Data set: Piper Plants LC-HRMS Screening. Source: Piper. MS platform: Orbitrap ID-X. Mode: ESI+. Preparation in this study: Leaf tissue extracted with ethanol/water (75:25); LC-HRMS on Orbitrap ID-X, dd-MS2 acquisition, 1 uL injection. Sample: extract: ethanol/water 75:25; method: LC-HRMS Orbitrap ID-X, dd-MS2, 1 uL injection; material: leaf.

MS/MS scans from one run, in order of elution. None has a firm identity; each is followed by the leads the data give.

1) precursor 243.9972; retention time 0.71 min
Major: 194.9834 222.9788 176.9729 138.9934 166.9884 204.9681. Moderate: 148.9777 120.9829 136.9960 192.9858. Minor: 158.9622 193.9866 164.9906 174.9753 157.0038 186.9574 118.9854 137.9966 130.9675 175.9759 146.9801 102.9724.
Reads as inorganic or metal-containing ion.

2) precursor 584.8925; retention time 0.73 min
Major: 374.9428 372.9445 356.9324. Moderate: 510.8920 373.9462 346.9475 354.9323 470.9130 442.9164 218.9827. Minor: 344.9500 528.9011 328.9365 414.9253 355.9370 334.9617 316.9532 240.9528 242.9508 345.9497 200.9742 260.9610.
Reads as inorganic or metal-containing ion.

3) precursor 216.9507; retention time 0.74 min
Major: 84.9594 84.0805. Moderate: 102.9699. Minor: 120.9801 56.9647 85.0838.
Reads as inorganic or metal-containing ion. A better scan would help confirm this.

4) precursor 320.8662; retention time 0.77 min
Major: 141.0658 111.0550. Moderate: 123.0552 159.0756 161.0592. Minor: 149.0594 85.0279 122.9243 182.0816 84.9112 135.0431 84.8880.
By mass alone: 111.0550 C5H7N2O+, 85.0279 C4H5O2+.

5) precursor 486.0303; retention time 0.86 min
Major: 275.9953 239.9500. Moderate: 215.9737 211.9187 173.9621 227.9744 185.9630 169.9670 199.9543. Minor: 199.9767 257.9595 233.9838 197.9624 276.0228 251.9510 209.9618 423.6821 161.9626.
Reads as inorganic or metal-containing ion.

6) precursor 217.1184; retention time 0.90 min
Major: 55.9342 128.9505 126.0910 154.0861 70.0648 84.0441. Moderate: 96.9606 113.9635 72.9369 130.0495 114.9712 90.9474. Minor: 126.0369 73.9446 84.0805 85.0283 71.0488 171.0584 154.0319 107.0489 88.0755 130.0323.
Best ion formula, uncertain: C9H17N2O4+. Some main peaks are unassigned, so the spectrum may be mixed.

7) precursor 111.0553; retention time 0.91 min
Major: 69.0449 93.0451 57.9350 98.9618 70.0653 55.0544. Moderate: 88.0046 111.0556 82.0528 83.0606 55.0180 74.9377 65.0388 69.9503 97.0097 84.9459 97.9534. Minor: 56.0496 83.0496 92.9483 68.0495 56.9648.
C5H7N2O+; most likely C5H6N2O as [M+H]+. No structure assigned.

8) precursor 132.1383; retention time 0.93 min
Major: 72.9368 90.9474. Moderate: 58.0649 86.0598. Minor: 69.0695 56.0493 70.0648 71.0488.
Best ion formula, uncertain: C7H18NO+. Some main peaks are unassigned, so the spectrum may be mixed.

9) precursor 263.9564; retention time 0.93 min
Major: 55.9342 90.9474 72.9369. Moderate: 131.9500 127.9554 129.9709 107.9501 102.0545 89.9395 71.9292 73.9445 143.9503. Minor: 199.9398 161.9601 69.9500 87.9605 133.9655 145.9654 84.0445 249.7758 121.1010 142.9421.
Reads as inorganic or metal-containing ion.

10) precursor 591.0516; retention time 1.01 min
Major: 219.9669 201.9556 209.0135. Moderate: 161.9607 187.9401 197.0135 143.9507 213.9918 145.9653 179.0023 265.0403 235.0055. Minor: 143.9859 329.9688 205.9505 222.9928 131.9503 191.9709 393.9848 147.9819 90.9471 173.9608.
Reads as inorganic or metal-containing ion.

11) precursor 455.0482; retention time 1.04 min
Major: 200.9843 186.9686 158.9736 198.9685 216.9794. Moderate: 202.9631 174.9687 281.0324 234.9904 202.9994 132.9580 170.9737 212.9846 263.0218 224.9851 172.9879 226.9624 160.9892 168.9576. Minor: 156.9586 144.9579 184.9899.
Reads as inorganic or metal-containing ion.

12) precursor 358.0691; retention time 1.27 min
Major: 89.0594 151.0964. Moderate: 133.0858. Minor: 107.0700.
Tentative formulas, best first: C14H17NO8P+, score 0.76; C13H16N3O7S+, score 0.12; C15H17ClNO7+, score 0.10. Under C14H17NO8P+: assigned ions: 133.0858 C6H13O3+, 107.0700 C4H11O3+, 89.0594 C4H9O2+.

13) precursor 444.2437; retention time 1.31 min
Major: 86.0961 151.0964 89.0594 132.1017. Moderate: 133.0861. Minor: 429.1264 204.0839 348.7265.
Tentative formulas, best first: C18H38NO11+, score 0.88. Under C18H38NO11+: fragment formulas: 151.0964 C6H15O4+, 133.0861 C6H13O3+, 89.0594 C4H9O2+.

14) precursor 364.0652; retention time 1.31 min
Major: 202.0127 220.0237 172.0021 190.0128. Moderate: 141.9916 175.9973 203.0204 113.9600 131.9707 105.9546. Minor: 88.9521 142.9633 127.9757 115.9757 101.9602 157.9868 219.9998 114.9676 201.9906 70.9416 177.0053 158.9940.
Mass differences fit C6H10O5 to 202.0127.

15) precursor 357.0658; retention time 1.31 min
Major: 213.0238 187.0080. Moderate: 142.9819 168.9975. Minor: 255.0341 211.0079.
Tentative formulas, best first: C11H17O13+, score 0.89. Under C11H17O13+: assigned ions: 255.0341 C7H11O10+, 213.0238 C5H9O9+, 211.0079 C5H7O9+, 187.0080 C3H7O9+, 168.9975 C3H5O8+, 142.9819 CH3O8+.

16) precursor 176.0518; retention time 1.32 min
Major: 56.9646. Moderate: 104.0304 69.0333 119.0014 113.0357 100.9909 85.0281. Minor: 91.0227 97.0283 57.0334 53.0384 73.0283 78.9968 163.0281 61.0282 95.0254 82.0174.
By mass alone: 61.0282 C2H5O2+.

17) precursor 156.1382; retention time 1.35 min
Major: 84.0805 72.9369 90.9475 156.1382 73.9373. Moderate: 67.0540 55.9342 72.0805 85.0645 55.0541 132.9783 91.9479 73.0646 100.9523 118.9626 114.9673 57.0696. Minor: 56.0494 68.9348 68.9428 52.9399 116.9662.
C9H18NO+; most likely C9H17NO as [M+H]+. No structure assigned.

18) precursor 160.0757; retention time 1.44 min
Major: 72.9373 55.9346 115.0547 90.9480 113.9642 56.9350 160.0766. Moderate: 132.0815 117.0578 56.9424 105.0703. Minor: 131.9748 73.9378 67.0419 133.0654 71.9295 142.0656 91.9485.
Reads as inorganic or metal-containing ion.

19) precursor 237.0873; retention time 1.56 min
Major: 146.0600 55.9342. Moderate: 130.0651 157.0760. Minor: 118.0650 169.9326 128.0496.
C11H13N2O4+; most likely C11H12N2O4 as [M+H]+. No structure assigned.
Structure candidates for C11H12N2O4 [M+H]+, most likely first: O=C(O)C1CC2(OO)c3ccccc3NC2N1 20%; NC(CC12OOC1Nc1ccccc12)C(=O)O 11%; Formylkynurenine, NC(CC(=O)c1ccccc1NC=O)C(=O)O 8%; O=C(O)C1CC2c3ccccc3N(O)C2(O)N1 7%; 2-amino-3-[(3S)-3-hydroperoxyindol-3-yl]propanoic acid, NC(CC1(OO)C=Nc2ccccc21)C(=O)O 6%; none of these 48%
Peak formulas, by exact mass: 157.0760 = C10H9N2+; 146.0600 = C9H8NO+; 130.0651 = C9H8N+; 128.0496 = C9H6N+; 118.0650 = C8H8N+

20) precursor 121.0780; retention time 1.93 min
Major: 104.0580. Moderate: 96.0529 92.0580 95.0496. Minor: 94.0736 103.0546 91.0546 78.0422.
By mass alone: 91.0546 C7H7+.

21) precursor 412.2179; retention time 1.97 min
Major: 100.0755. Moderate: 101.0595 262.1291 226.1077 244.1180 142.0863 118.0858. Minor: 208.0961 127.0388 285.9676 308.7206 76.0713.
Tentative formulas, best first: C17H34NO10+, score 0.74. Under C17H34NO10+: main product ions: 262.1291 C11H20NO6+, 226.1077 C11H16NO4+, 208.0961 C11H14NO3+, 127.0388 C6H7O3+, 101.0595 C5H9O2+.

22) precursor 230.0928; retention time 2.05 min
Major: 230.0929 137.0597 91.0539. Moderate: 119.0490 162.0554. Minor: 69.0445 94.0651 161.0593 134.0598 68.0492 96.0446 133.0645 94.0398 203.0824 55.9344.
Tentative formulas, best first: C12H12N3O2+, score 0.73. The first would be C12H11N3O2 as [M+H]+. Under C12H12N3O2+: peaks explained: 162.0554 C9H8NO2+, 161.0593 C10H9O2+, 137.0597 C8H9O2+, 134.0598 C8H8NO+, 133.0645 C9H9O+, 119.0490 C8H7O+, 96.0446 C5H6NO+, 94.0651 C6H8N+, 94.0398 C4H4N3+, 91.0539 C7H7+, 69.0445 C3H5N2+, 68.0492 C4H6N+.
